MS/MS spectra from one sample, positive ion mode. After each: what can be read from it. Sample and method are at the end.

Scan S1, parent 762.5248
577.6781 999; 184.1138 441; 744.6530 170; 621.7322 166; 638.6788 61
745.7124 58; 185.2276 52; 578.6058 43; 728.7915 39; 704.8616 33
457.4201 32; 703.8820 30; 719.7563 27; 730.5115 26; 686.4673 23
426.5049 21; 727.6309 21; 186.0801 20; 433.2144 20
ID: Ion formula probably C40H77NO10P+. This scan alone may not settle the call. Much of the strong signal is not assigned to this ion. Retention 39.1 min.

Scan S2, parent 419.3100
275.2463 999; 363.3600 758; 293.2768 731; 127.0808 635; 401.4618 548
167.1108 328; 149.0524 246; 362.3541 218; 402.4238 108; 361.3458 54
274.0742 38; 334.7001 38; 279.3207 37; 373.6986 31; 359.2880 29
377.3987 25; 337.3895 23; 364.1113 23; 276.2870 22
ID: Ion formula probably C18H35N12+. This scan alone may not settle the call. Much of the strong signal is not assigned to this ion. Retention 39.1 min.

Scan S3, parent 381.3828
309.3260 999 "C20H41N2+ loss of C4H8O"; 349.3575 799 "C23H45N2+ loss of CH4O"; 381.3841 137 "C24H49N2O+ precursor"; 352.3571 78 "C23H46NO+ loss of CH3N"; 332.3304 55 "C23H42N+ loss of CH7NO"
ID: Ion formula probably C24H49N2O+. This scan alone may not settle the call. (p = 0.70). Retention 39.1 min.

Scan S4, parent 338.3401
338.3415 999 "C22H44NO+ precursor"; 97.1012 706 "C7H13+"; 135.1167 457 "C10H15+"; 114.0914 447 "C6H12NO+"; 95.0856 442 "C7H11+"
303.3044 400 "C22H39+ loss of H2O + NH3"; 149.1323 392 "C11H17+ loss of C11H27NO"; 111.1169 387 "C8H15+"; 109.1012 386 "C8H13+"; 121.1011 373 "C9H13+"
100.0757 292 "C5H10NO+"; 321.3148 290 "C22H41O+ loss of NH3"; 128.1069 288 "C7H14NO+"; 163.1480 234 "C12H19+ loss of C10H25NO"; 111.0805 221 "C7H11O+"
123.1168 219 "C9H15+"; 125.0961 207 "C8H13O+"; 107.0856 197 "C8H11+"; 142.1226 197 "C8H16NO+ loss of C14H28"; 139.1117 190 "C9H15O+ loss of C13H29N"
97.0649 190 "C6H9O+"; 177.1636 137 "C13H21+ loss of C9H23NO"; 153.1273 136 "C10H17O+ loss of C12H27N"; 93.0699 133 "C7H9+"; 156.1382 129 "C9H18NO+ loss of C13H26"
125.1324 105 "C9H17+"; 137.1323 102 "C10H17+"; 170.1538 102 "C10H20NO+ loss of C12H24"
ID: Ion C22H44NO+, likely [M+H]+ of C22H43NO; structure open. Likely class: Fatty Acyls. (p = 0.95). Retention 39.1 min.

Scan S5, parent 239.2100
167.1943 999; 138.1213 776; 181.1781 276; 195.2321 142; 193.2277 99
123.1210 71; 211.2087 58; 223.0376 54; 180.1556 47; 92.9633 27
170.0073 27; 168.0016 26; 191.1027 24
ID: Ion formula probably C14H27N2O+. This scan alone may not settle the call. Much of the strong signal is not assigned to this ion. Retention 39.2 min.

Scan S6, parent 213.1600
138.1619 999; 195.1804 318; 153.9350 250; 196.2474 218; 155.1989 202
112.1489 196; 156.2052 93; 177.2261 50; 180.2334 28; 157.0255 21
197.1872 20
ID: The ion is C11H21N2O2+. This scan alone may not settle the call. Much of the strong signal is not assigned to this ion. Retention 39.3 min.

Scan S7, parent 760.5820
184.1342 999 "C10H18NO2+"; 742.6968 130; 505.3551 91; 522.4932 87; 575.6630 85
281.1702 60; 431.2691 47; 743.6113 43; 504.4488 40; 619.7095 37
503.2951 30; 283.1747 30; 430.2235 28; 701.6942 27; 725.7485 23
282.2191 23; 429.2745 22
ID: Tentatively the lipid PC 34:1 (C42H83NO8P, [M]+). (p = 0.56). Retention 39.3 min.

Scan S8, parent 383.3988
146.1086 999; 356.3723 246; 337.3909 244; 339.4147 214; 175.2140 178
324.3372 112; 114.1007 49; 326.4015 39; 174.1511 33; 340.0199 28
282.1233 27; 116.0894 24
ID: The ion is C24H51N2O+. This scan alone may not settle the call. Retention 39.4 min.

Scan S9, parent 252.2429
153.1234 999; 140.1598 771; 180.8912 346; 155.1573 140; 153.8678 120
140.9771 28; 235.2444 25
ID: The ion is C15H30N3+. This scan alone may not settle the call. Much of the strong signal is not assigned to this ion. Retention 39.4 min.

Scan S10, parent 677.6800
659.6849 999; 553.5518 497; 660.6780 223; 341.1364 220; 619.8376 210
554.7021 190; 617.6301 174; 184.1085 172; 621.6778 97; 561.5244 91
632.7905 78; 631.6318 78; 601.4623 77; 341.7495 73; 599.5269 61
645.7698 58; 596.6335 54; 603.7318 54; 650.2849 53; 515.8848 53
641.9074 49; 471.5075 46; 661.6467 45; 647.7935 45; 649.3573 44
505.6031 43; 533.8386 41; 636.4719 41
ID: Reads as inorganic or metal-containing ion. (p = 0.65). Retention 39.4 min.

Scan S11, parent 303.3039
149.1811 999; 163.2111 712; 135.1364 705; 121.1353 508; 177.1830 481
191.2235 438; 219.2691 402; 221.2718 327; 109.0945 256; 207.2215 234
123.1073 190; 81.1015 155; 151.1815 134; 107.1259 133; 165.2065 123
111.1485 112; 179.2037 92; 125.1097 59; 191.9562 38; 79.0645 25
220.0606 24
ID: The ion is C22H39+. This scan alone may not settle the call. Much of the strong signal is not assigned to this ion. Retention 39.4 min.

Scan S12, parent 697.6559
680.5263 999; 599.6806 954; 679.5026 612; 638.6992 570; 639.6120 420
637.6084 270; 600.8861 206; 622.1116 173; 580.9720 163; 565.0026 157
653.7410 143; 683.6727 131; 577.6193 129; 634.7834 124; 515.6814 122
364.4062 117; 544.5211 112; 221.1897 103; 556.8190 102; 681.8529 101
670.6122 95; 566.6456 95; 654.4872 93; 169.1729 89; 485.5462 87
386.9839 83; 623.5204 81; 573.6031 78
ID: Reads as inorganic or metal-containing ion. (p = 0.65). Retention 39.4 min.

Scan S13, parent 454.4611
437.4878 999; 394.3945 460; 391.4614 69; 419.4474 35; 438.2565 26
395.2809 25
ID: Ion formula probably C29H60NO2+. This scan alone may not settle the call. Much of the strong signal is not assigned to this ion. Retention 39.4 min.

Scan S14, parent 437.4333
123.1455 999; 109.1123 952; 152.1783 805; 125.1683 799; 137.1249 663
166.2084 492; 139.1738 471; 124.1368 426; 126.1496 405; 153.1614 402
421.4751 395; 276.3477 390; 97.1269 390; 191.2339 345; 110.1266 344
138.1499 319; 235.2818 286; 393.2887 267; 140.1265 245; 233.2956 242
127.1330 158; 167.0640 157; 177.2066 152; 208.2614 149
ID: Ion formula probably C29H57O2+. This scan alone may not settle the call. Much of the strong signal is not assigned to this ion. Retention 39.5 min.

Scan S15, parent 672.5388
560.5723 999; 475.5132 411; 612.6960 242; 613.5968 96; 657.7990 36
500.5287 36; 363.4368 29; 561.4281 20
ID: Ion formula probably C38H74NO8+. Much of the strong signal is not assigned to this ion. Retention 39.5 min.

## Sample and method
Source: Homo sapiens
Instrument: LTQ Orbitrap Velos
Method: lipidomics LC-MS/MS positive mode, HSS T3 column, LTQ Orbitrap Velos
Time: 0 h
Material: primary human airway epithelial cells
Treatment: mock infection
Data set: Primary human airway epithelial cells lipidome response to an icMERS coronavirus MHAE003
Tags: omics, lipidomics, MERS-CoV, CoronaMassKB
